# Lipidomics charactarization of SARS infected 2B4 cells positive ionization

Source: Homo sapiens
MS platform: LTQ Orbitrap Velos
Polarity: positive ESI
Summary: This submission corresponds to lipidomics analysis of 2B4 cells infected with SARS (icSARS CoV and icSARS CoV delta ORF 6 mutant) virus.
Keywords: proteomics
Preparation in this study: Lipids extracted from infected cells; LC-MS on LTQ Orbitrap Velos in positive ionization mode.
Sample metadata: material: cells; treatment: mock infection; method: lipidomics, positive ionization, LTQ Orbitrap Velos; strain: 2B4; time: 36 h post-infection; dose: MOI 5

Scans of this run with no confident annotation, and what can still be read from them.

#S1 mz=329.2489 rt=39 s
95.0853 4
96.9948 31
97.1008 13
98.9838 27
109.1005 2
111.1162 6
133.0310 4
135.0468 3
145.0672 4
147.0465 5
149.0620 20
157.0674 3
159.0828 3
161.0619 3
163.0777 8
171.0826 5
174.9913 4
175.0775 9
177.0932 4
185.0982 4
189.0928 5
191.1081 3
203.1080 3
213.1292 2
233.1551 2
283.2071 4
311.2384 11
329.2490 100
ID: Mass differences fit H2O to 311.2384, C2H6O to 283.2071. By mass alone: 111.1162 C8H15+, 109.1005 C8H13+, 97.1008 C7H13+, 95.0853 C7H11+.

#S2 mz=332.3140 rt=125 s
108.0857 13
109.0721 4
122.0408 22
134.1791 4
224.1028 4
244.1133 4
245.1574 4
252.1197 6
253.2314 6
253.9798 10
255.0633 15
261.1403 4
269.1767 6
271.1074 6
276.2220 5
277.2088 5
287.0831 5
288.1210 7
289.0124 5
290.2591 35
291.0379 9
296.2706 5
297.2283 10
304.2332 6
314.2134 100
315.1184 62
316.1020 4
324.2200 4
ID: Ion formula probably C19H42NO3+. Much of the strong signal is not assigned to this ion.

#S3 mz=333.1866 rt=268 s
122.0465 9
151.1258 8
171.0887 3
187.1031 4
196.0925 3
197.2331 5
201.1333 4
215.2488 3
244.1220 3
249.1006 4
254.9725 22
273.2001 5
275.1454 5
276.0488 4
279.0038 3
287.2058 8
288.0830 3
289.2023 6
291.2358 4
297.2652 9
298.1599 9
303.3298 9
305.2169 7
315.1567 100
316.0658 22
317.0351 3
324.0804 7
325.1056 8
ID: Ion formula probably C14H30NaO7+. This ion alone may not settle the call. Much of the strong signal is not assigned to this ion.

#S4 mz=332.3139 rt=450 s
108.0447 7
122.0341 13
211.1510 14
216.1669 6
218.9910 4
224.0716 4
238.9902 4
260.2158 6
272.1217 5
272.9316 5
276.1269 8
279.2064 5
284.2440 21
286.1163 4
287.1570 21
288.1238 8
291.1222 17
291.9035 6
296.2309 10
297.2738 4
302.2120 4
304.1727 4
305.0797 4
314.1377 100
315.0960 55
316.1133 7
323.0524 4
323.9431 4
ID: Ion formula probably C19H42NO3+. Much of the strong signal is not assigned to this ion.

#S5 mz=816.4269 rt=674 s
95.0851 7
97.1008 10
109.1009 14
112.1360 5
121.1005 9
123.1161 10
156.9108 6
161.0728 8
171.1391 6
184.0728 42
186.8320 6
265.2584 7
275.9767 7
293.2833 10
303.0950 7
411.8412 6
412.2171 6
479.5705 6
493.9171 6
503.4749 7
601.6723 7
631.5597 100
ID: By mass alone: 123.1161 C9H15+, 121.1005 C9H13+, 109.1009 C8H13+, 97.1008 C7H13+, 95.0851 C7H11+.

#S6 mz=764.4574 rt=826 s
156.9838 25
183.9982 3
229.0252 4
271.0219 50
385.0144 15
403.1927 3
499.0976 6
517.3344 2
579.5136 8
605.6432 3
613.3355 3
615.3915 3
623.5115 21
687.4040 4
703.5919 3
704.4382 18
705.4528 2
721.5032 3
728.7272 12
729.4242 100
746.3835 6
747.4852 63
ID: Mass differences fit H2O + NH3 to 729.4242, C2H4O2 to 704.4382.

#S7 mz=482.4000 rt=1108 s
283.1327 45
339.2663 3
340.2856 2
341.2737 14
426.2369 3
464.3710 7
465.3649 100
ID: Ion formula probably C25H56NO7+. A better scan would help confirm this.

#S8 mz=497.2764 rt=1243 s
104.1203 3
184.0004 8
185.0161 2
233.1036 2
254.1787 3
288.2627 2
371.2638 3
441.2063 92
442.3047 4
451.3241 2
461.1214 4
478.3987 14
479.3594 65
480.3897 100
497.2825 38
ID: Composition C28H43NaO4P+; not identified further. This ion alone may not settle the call. Much of the strong signal is not assigned to this ion.

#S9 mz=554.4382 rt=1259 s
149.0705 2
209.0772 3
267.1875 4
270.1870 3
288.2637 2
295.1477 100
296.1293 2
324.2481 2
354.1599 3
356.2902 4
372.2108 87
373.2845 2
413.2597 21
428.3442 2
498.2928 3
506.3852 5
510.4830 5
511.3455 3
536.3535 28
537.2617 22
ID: Composition C32H60NO6+; not identified further. A better scan would help confirm this.

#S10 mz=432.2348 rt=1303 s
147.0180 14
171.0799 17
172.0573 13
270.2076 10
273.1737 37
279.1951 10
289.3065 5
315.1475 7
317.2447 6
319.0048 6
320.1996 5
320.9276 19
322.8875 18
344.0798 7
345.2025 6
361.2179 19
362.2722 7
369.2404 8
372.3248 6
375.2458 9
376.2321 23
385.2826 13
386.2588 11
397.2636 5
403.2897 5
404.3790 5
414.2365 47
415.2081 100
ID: Ion formula probably C24H34NO6+.

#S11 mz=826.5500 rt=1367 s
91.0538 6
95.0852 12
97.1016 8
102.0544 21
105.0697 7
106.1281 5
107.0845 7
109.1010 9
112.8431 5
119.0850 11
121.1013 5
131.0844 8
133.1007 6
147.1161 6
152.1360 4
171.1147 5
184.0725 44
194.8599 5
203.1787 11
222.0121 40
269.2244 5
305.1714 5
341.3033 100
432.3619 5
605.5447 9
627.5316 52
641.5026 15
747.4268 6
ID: Ion C45H81NO10P+, likely [M+H]+ of C45H80NO10P; structure open. A better scan would help confirm this. Confidence 0.86.
Peak formulas, by exact mass: m/z 91.0538 C7H7+ | m/z 95.0852 C7H11+ | m/z 97.1016 C7H13+ | m/z 102.0544 C4H8NO2+ | m/z 105.0697 C8H9+ | m/z 107.0845 C8H11+ | m/z 109.1010 C8H13+ | m/z 119.0850 C9H11+ | m/z 121.1013 C9H13+ | m/z 131.0844 C10H11+ | m/z 133.1007 C10H13+ | m/z 147.1161 C11H15+ | m/z 184.0725 C5H15NO4P+ | m/z 203.1787 C15H23+ | m/z 269.2244 C20H29+ | m/z 305.1714 C18H25O4+ | m/z 341.3033 C21H41O3+ | m/z 432.3619 C31H46N+ | m/z 605.5447 C39H73O4+ | m/z 627.5316 C41H71O4+ | m/z 641.5026 C41H70O3P+
Chance of each structure for C45H80NO10P [M+H]+: CCCCCC=CCC=CCC=CCC=CCCCC(=O)OC(COC(=O)CCCCCCCCCCCCCCCCC)COP(=O)(O)OCCNCC(=O)O: 0.20 | something else: 0.80

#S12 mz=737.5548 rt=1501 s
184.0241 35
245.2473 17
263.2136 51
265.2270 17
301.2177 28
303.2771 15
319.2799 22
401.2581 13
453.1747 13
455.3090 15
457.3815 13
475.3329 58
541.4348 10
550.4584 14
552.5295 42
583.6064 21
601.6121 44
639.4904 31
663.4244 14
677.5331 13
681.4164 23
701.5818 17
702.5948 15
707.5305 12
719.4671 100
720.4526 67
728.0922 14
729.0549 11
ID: Mass differences fit HCl to 701.5818, C2H4O2 to 677.5331.

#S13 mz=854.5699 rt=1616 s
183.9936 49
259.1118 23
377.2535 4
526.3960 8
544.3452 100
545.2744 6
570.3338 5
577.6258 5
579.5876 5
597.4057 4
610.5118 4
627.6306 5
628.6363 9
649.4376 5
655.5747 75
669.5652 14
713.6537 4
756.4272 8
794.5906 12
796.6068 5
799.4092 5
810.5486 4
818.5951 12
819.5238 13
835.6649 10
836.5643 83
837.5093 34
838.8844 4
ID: Mass differences fit H2O to 836.5643, HCl to 818.5951.

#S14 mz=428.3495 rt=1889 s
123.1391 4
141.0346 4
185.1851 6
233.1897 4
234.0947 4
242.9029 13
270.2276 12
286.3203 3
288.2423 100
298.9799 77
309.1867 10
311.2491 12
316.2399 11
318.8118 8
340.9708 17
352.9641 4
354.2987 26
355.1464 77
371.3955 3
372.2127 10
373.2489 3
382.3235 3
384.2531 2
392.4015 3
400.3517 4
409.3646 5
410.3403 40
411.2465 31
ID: Ion formula probably C28H46NO2+. Much of the strong signal is not assigned to this ion.

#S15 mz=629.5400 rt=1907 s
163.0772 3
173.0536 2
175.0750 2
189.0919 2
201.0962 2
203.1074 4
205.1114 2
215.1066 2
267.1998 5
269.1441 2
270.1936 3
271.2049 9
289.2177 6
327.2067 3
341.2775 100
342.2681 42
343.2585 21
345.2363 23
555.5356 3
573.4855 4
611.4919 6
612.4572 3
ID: Ion formula probably C41H71O4+. What was isolated is the M+2 isotope of that ion.

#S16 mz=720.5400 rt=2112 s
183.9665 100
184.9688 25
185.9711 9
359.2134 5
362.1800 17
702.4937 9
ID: Formula candidates: C39H80NO6P2+ (85% of fragment height).

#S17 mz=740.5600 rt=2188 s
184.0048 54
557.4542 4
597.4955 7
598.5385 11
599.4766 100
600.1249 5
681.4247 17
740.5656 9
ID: Ion formula probably C42H79NO7P+. A better scan would help confirm this. Confidence 0.81.
Peak formulas, by exact mass: m/z 597.4955 C36H70O4P+ | m/z 599.4766 C35H68O5P+

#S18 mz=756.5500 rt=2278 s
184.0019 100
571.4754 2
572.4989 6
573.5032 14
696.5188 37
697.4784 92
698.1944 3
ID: Formula candidates: C41H78N3O7S+ (92% of fragment height). Mass differences fit C3H9N to 697.4784.

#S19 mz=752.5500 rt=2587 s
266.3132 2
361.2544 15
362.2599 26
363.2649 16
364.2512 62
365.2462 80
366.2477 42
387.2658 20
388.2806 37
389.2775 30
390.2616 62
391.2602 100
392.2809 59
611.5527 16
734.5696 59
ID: Formula candidates: C43H79NO7P+ (87% of fragment height).
